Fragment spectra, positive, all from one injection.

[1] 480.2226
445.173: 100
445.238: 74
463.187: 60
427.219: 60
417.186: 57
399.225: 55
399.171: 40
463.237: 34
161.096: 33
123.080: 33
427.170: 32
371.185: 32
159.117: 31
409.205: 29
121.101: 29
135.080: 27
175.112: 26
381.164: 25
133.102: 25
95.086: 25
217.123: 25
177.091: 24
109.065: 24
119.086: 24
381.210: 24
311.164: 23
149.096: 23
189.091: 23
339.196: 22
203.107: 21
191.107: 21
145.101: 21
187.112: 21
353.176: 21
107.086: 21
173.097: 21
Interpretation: Composition C24H34NO9+; not identified further. tR 7.3 min.
Peaks: m/z 427.219 C21H33NO8+•; m/z 371.185 C22H27O5+; m/z 353.176 C22H25O4+; m/z 339.196 C22H27O3+; m/z 311.164 C20H23O3+; m/z 217.123 C14H17O2+; m/z 203.107 C13H15O2+; m/z 191.107 C12H15O2+; m/z 189.091 C12H13O2+; m/z 187.112 C13H15O+; m/z 177.091 C11H13O2+; m/z 175.112 C12H15O+; m/z 173.097 C12H13O+; m/z 161.096 C11H13O+; m/z 159.117 C12H15+; m/z 149.096 C10H13O+; m/z 145.101 C11H13+; m/z 135.080 C9H11O+; m/z 133.102 C10H13+; m/z 123.080 C8H11O+; m/z 121.101 C9H13+; m/z 119.086 C9H11+; m/z 109.065 C7H9O+; m/z 107.086 C8H11+; m/z 95.086 C7H11+

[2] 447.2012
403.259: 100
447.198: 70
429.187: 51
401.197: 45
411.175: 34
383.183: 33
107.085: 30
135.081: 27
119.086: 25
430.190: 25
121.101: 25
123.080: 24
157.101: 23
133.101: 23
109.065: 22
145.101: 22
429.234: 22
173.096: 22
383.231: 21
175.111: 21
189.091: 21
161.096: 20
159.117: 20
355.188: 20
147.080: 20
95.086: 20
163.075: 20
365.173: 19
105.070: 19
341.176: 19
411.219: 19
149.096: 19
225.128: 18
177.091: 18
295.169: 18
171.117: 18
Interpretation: Fragments with one fitting formula: 173.096 C12H13O+, 171.117 C13H15+, 157.101 C12H13+, 149.096 C10H13O+, 145.101 C11H13+, 135.081 C9H11O+, 133.101 C10H13+, 123.080 C8H11O+, 121.101 C9H13+, 119.086 C9H11+, 109.065 C7H9O+, 107.085 C8H11+, 105.070 C8H9+, 95.086 C7H11+. tR 7.1 min.

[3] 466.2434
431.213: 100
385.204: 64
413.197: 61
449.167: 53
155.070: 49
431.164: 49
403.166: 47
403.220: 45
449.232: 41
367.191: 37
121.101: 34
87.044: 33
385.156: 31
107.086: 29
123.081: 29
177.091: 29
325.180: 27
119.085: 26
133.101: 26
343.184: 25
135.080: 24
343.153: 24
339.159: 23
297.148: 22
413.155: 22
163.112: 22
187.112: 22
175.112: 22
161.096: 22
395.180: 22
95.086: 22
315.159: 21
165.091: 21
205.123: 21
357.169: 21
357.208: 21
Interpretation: Tentative composition C24H36NO8+. tR 7.2 min.
Peaks: m/z 413.197 C24H29O6+ (loss of 2 H2O + NH3); m/z 403.220 C19H33NO8+•; m/z 367.191 C23H27O4+ (loss of CH9NO4); m/z 357.169 C21H25O5+; m/z 339.159 C21H23O4+; m/z 325.180 C21H25O3+; m/z 315.159 C19H23O4+; m/z 205.123 C13H17O2+; m/z 187.112 C13H15O+; m/z 177.091 C11H13O2+; m/z 175.112 C12H15O+; m/z 165.091 C10H13O2+; m/z 163.112 C11H15O+; m/z 161.096 C11H13O+; m/z 155.070 C8H11O3+; m/z 135.080 C9H11O+; m/z 133.101 C10H13+; m/z 123.081 C8H11O+; m/z 121.101 C9H13+; m/z 119.085 C9H11+; m/z 107.086 C8H11+; m/z 95.086 C7H11+; m/z 87.044 C4H7O2+

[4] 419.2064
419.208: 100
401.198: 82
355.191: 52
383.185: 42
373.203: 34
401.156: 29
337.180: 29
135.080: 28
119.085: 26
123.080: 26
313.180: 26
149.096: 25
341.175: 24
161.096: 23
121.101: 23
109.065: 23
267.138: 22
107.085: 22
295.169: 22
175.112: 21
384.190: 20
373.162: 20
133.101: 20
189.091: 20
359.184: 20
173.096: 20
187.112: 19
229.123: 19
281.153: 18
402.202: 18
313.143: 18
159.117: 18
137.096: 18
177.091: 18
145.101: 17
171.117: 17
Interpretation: Tentative composition C23H31O7+. tR 7.2 min.
Peaks: m/z 419.208 C23H31O7+ (precursor); m/z 383.185 C23H27O5+ (loss of 2 H2O); m/z 359.184 C21H27O5+ (loss of C2H4O2); m/z 355.191 C22H27O4+ (loss of CH2O2 + H2O); m/z 341.175 C21H25O4+ (loss of C2H6O3); m/z 337.180 C22H25O3+ (loss of CH6O4); m/z 313.180 C20H25O3+; m/z 313.143 C19H21O4+; m/z 295.169 C20H23O2+; m/z 281.153 C19H21O2+; m/z 267.138 C18H19O2+; m/z 229.123 C15H17O2+; m/z 189.091 C12H13O2+; m/z 187.112 C13H15O+; m/z 177.091 C11H13O2+; m/z 175.112 C12H15O+; m/z 173.096 C12H13O+; m/z 171.117 C13H15+; m/z 161.096 C11H13O+; m/z 159.117 C12H15+; m/z 149.096 C10H13O+; m/z 145.101 C11H13+; m/z 137.096 C9H13O+; m/z 135.080 C9H11O+; m/z 133.101 C10H13+; m/z 123.080 C8H11O+; m/z 121.101 C9H13+; m/z 119.085 C9H11+; m/z 109.065 C7H9O+; m/z 107.085 C8H11+

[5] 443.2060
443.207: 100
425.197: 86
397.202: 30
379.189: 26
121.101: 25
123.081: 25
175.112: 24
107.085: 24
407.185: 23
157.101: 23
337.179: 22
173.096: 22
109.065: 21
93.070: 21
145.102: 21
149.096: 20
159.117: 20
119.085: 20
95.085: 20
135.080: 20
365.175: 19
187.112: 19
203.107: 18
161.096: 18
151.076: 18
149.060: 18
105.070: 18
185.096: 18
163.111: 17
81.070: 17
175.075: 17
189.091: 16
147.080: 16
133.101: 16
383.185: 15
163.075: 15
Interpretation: Tentative composition C25H31O7+. tR 7.3 min.
Peaks: m/z 443.207 C25H31O7+ (precursor); m/z 407.185 C25H27O5+ (loss of 2 H2O); m/z 397.202 C24H29O5+ (loss of CH2O2); m/z 383.185 C23H27O5+ (loss of C2H4O2); m/z 379.189 C24H27O4+ (loss of CH2O2 + H2O); m/z 365.175 C23H25O4+ (loss of C2H6O3); m/z 337.179 C22H25O3+; m/z 203.107 C13H15O2+; m/z 189.091 C12H13O2+; m/z 187.112 C13H15O+; m/z 185.096 C13H13O+; m/z 175.112 C12H15O+; m/z 175.075 C11H11O2+; m/z 173.096 C12H13O+; m/z 163.111 C11H15O+; m/z 163.075 C10H11O2+; m/z 161.096 C11H13O+; m/z 159.117 C12H15+; m/z 157.101 C12H13+; m/z 151.076 C9H11O2+; m/z 149.096 C10H13O+; m/z 149.060 C9H9O2+; m/z 147.080 C10H11O+; m/z 145.102 C11H13+; m/z 135.080 C9H11O+; m/z 133.101 C10H13+; m/z 123.081 C8H11O+; m/z 121.101 C9H13+; m/z 119.085 C9H11+; m/z 109.065 C7H9O+; m/z 107.085 C8H11+; m/z 105.070 C8H9+; m/z 95.085 C7H11+; m/z 93.070 C7H9+; m/z 81.070 C6H9+

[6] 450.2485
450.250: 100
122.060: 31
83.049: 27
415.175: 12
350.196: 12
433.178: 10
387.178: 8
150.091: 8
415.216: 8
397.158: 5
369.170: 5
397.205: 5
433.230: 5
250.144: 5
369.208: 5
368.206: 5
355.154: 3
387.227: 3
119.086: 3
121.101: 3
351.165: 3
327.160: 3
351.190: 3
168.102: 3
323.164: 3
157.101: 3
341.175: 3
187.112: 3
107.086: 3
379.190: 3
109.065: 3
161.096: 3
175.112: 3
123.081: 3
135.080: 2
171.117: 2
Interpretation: Composition C24H36NO7+; not identified further. This scan alone may not settle the call. tR 7.3 min.
Peaks: m/z 450.250 C24H36NO7+ (precursor); m/z 379.190 C24H27O4+ (loss of H9NO3); m/z 369.170 C22H25O5+ (loss of C2H11NO2); m/z 368.206 C19H30NO6+ (loss of C5H6O); m/z 355.154 C21H23O5+ (loss of C3H13NO2); m/z 350.196 C19H28NO5+; m/z 341.175 C21H25O4+; m/z 323.164 C21H23O3+; m/z 250.144 C14H20NO3+; m/z 187.112 C13H15O+; m/z 175.112 C12H15O+; m/z 171.117 C13H15+; m/z 168.102 C9H14NO2+; m/z 161.096 C11H13O+; m/z 157.101 C12H13+; m/z 150.091 C9H12NO+; m/z 135.080 C9H11O+; m/z 123.081 C8H11O+; m/z 121.101 C9H13+; m/z 119.086 C9H11+; m/z 109.065 C7H9O+; m/z 107.086 C8H11+; m/z 83.049 C5H7O+

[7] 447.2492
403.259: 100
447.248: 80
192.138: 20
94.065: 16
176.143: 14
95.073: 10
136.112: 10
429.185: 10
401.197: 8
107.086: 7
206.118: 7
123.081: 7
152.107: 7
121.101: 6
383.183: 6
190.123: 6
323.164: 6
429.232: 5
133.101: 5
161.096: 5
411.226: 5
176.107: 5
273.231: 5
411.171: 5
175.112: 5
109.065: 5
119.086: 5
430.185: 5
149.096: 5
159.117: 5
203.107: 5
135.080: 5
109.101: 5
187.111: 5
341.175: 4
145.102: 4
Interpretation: Losses from the precursor: CO2 to 403.259. Tentative formulas, best first: C24H35N2O6+ (80% of fragment height). If C24H35N2O6+: assigned ions: 403.259 C23H35N2O4+, 341.175 C21H25O4+, 323.164 C21H23O3+, 273.231 C18H29N2+, 206.118 C12H16NO2+, 203.107 C13H15O2+, 192.138 C12H18NO+, 190.123 C12H16NO+, 187.111 C13H15O+, 176.143 C12H18N+, 176.107 C11H14NO+, 175.112 C12H15O+, 161.096 C11H13O+, 159.117 C12H15+, 152.107 C9H14NO+, 149.096 C10H13O+, 145.102 C11H13+, 136.112 C9H14N+, 135.080 C9H11O+, 133.101 C10H13+, 123.081 C8H11O+, 121.101 C9H13+, 119.086 C9H11+, 109.101 C8H13+, 109.065 C7H9O+, 107.086 C8H11+, 94.065 C6H8N+. tR 7.2 min.

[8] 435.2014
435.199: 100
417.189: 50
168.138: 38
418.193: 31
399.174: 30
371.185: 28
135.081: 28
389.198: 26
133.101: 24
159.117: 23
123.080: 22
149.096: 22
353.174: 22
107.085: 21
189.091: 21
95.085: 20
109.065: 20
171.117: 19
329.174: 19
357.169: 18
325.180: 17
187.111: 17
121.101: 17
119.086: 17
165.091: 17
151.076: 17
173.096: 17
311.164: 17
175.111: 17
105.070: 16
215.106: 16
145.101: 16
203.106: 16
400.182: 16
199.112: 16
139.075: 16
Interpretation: Composition C23H31O8+; not identified further. tR 7.1 min.
Peaks: m/z 435.199 C23H31O8+ (precursor); m/z 371.185 C22H27O5+ (loss of CH2O2 + H2O); m/z 357.169 C21H25O5+ (loss of C2H6O3); m/z 353.174 C22H25O4+ (loss of CH6O4); m/z 329.174 C20H25O4+; m/z 325.180 C21H25O3+; m/z 311.164 C20H23O3+; m/z 215.106 C14H15O2+; m/z 203.106 C13H15O2+; m/z 199.112 C14H15O+; m/z 189.091 C12H13O2+; m/z 187.111 C13H15O+; m/z 175.111 C12H15O+; m/z 173.096 C12H13O+; m/z 171.117 C13H15+; m/z 165.091 C10H13O2+; m/z 159.117 C12H15+; m/z 151.076 C9H11O2+; m/z 149.096 C10H13O+; m/z 145.101 C11H13+; m/z 139.075 C8H11O2+; m/z 135.081 C9H11O+; m/z 133.101 C10H13+; m/z 123.080 C8H11O+; m/z 121.101 C9H13+; m/z 119.086 C9H11+; m/z 109.065 C7H9O+; m/z 107.085 C8H11+; m/z 105.070 C8H9+; m/z 95.085 C7H11+

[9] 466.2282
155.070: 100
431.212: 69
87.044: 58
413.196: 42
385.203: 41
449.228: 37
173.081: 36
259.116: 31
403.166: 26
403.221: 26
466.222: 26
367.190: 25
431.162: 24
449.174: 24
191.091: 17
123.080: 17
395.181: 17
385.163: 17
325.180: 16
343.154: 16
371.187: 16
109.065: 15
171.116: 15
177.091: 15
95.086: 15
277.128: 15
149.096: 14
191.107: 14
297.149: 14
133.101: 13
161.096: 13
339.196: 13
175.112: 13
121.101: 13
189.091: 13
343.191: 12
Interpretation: Composition C20H36NO11+; not identified further. This scan alone may not settle the call. tR 7.3 min.
Peaks: m/z 403.221 C19H33NO8+•; m/z 277.128 C12H21O7+; m/z 191.107 C12H15O2+; m/z 191.091 C8H15O5+; m/z 189.091 C12H13O2+; m/z 177.091 C11H13O2+; m/z 175.112 C12H15O+; m/z 173.081 C8H13O4+; m/z 171.116 C13H15+; m/z 161.096 C11H13O+; m/z 155.070 C8H11O3+; m/z 149.096 C10H13O+; m/z 133.101 C10H13+; m/z 123.080 C8H11O+; m/z 121.101 C9H13+; m/z 109.065 C7H9O+; m/z 95.086 C7H11+; m/z 87.044 C4H7O2+

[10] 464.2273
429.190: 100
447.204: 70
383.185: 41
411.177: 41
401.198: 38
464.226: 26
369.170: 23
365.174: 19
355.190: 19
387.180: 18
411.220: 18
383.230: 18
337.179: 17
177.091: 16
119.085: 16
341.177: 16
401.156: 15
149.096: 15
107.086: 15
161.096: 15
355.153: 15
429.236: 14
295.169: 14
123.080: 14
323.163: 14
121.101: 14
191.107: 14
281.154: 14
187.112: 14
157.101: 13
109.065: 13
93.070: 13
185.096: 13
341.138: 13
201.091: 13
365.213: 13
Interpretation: C24H34NO8+; most likely C24H30O8 as [M+NH4]+. No structure assigned. tR 7.0 min.
Peaks: m/z 464.226 C24H34NO8+ (precursor); m/z 429.190 C24H29O7+ (loss of H2O + NH3); m/z 387.180 C22H27O6+ (loss of C2H7NO2); m/z 383.185 C23H27O5+ (loss of CH7NO3); m/z 369.170 C22H25O5+ (loss of C2H9NO3); m/z 365.174 C23H25O4+ (loss of CH9NO4); m/z 355.190 C22H27O4+; m/z 355.153 C21H23O5+; m/z 337.179 C22H25O3+; m/z 295.169 C20H23O2+; m/z 281.154 C19H21O2+; m/z 201.091 C13H13O2+; m/z 191.107 C12H15O2+; m/z 187.112 C13H15O+; m/z 185.096 C13H13O+; m/z 177.091 C11H13O2+; m/z 161.096 C11H13O+; m/z 157.101 C12H13+; m/z 149.096 C10H13O+; m/z 123.080 C8H11O+; m/z 121.101 C9H13+; m/z 119.085 C9H11+; m/z 109.065 C7H9O+; m/z 107.086 C8H11+; m/z 93.070 C7H9+

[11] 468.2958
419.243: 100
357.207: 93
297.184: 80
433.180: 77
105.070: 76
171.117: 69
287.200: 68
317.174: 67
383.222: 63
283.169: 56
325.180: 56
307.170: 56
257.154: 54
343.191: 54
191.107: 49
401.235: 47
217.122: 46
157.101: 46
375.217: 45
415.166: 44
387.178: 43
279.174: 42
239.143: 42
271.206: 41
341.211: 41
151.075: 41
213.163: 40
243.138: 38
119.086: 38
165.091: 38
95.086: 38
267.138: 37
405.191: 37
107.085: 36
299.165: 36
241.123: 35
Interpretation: C25H42NO7+; most likely C25H38O7 as [M+NH4]+. No structure assigned. tR 7.2 min.
Peaks: m/z 419.243 C24H35O6+ (loss of CH7NO); m/z 383.222 C24H31O4+ (loss of CH11NO3); m/z 375.217 C22H31O5+ (loss of C3H11NO2); m/z 357.207 C22H29O4+; m/z 341.211 C22H29O3+; m/z 287.200 C19H27O2+; m/z 271.206 C19H27O+; m/z 257.154 C17H21O2+; m/z 243.138 C16H19O2+; m/z 241.123 C16H17O2+; m/z 239.143 C17H19O+; m/z 217.122 C14H17O2+; m/z 213.163 C16H21+; m/z 191.107 C12H15O2+; m/z 171.117 C13H15+; m/z 165.091 C10H13O2+; m/z 157.101 C12H13+; m/z 151.075 C9H11O2+; m/z 119.086 C9H11+; m/z 107.085 C8H11+; m/z 105.070 C8H9+; m/z 95.086 C7H11+

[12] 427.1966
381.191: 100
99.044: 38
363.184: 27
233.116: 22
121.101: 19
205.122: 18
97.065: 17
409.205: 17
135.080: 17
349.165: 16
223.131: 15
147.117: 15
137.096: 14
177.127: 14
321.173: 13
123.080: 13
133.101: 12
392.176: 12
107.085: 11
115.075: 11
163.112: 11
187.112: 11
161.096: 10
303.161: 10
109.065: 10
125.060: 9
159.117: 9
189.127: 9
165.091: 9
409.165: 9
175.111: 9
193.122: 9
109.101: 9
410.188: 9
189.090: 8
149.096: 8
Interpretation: Tentative composition C21H31O9+. tR 7.1 min.
Peaks: m/z 381.191 C20H29O7+ (loss of CH2O2); m/z 349.165 C19H25O6+ (loss of C2H6O3); m/z 233.116 C14H17O3+; m/z 205.122 C13H17O2+; m/z 193.122 C12H17O2+; m/z 189.127 C13H17O+; m/z 189.090 C12H13O2+; m/z 187.112 C13H15O+; m/z 177.127 C12H17O+; m/z 175.111 C12H15O+; m/z 165.091 C10H13O2+; m/z 163.112 C11H15O+; m/z 161.096 C11H13O+; m/z 159.117 C12H15+; m/z 149.096 C10H13O+; m/z 147.117 C11H15+; m/z 137.096 C9H13O+; m/z 135.080 C9H11O+; m/z 133.101 C10H13+; m/z 125.060 C7H9O2+; m/z 123.080 C8H11O+; m/z 121.101 C9H13+; m/z 115.075 C6H11O2+; m/z 109.101 C8H13+; m/z 109.065 C7H9O+; m/z 107.085 C8H11+; m/z 99.044 C5H7O2+; m/z 97.065 C6H9O+

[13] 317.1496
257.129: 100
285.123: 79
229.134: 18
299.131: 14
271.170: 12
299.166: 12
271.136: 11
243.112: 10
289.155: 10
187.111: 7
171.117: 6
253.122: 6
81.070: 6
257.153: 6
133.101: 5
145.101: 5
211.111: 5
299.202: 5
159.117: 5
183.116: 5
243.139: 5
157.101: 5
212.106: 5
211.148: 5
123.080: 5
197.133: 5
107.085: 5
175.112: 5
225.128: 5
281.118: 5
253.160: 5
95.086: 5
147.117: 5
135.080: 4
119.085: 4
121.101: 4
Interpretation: C17H21N2O4+; most likely C17H20N2O4 as [M+H]+. No structure assigned. tR 7.1 min.
Peaks: m/z 289.155 C16H21N2O3+ (loss of CO); m/z 285.123 C16H17N2O3+ (loss of CH4O); m/z 257.129 C15H17N2O2+ (loss of C2H4O2); m/z 243.112 C14H15N2O2+ (loss of C3H6O2); m/z 229.134 C14H17N2O+ (loss of C3H4O3); m/z 225.128 C16H17O+ (loss of CH4N2O3); m/z 212.106 C14H14NO+; m/z 211.148 C16H19+; m/z 211.111 C15H15O+; m/z 197.133 C15H17+; m/z 187.111 C13H15O+; m/z 183.116 C14H15+; m/z 175.112 C12H15O+; m/z 171.117 C13H15+; m/z 159.117 C12H15+; m/z 157.101 C12H13+; m/z 147.117 C11H15+; m/z 145.101 C11H13+; m/z 135.080 C9H11O+; m/z 133.101 C10H13+; m/z 123.080 C8H11O+; m/z 121.101 C9H13+; m/z 119.085 C9H11+; m/z 107.085 C8H11+; m/z 95.086 C7H11+; m/z 81.070 C6H9+

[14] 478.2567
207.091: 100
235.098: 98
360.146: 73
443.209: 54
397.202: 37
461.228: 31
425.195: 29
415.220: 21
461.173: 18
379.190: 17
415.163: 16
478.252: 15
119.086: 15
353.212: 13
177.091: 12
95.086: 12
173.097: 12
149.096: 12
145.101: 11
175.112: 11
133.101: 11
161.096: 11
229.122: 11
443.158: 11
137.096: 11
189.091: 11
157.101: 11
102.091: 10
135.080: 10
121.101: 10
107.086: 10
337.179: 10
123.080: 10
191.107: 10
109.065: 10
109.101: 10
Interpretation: Tentative composition C25H32N7O3+. tR 7.2 min.
Possible structures for C25H28N6O3 [M+NH4]+ (probability): CCCc1nc(C(C)(C)O)c(C(=O)OC)n1Cc1ccc(-c2ccccc2-c2nn[nH]n2)cc1 (15%); not listed (85%)
Peaks: m/z 478.252 C25H32N7O3+ (precursor); m/z 379.190 C22H25N3O3+•; m/z 360.146 C20H18N5O2+; m/z 235.098 C14H11N4+; m/z 229.122 C15H17O2+; m/z 207.091 C14H11N2+; m/z 191.107 C12H15O2+; m/z 189.091 C12H13O2+; m/z 177.091 C11H13O2+; m/z 175.112 C12H15O+; m/z 173.097 C12H13O+; m/z 161.096 C11H13O+; m/z 157.101 C12H13+; m/z 149.096 C10H13O+; m/z 145.101 C11H13+; m/z 137.096 C9H13O+; m/z 135.080 C9H11O+; m/z 133.101 C10H13+; m/z 123.080 C8H11O+; m/z 121.101 C9H13+; m/z 119.086 C9H11+; m/z 109.101 C8H13+; m/z 109.065 C7H9O+; m/z 107.086 C8H11+; m/z 102.091 C5H12NO+; m/z 95.086 C7H11+

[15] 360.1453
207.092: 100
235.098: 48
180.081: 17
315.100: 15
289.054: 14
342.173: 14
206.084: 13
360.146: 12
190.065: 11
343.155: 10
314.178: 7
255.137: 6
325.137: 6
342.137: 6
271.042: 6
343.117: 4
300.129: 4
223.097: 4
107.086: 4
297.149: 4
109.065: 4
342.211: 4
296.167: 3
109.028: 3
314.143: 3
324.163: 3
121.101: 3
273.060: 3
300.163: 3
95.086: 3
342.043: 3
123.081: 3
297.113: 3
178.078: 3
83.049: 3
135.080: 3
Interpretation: C20H18N5O2+; most likely C20H17N5O2 as [M+H]+. No structure assigned. Class: Benzene and substituted derivatives. This scan alone may not settle the call. tR 7.2 min.
Peaks: m/z 360.146 C20H18N5O2+ (precursor); m/z 315.100 C19H13N3O2+•; m/z 235.098 C14H11N4+; m/z 223.097 C13H11N4+; m/z 207.092 C14H11N2+; m/z 206.084 C14H10N2+•; m/z 190.065 C14H8N+; m/z 180.081 C13H10N+; m/z 107.086 C8H11+

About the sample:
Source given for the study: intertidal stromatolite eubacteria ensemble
Instrument: Q Exactive
Method: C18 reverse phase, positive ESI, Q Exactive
Material: pool water (dissolved organic matter)
Site: S1
Setting: stromatolite barrage pool
Dataset: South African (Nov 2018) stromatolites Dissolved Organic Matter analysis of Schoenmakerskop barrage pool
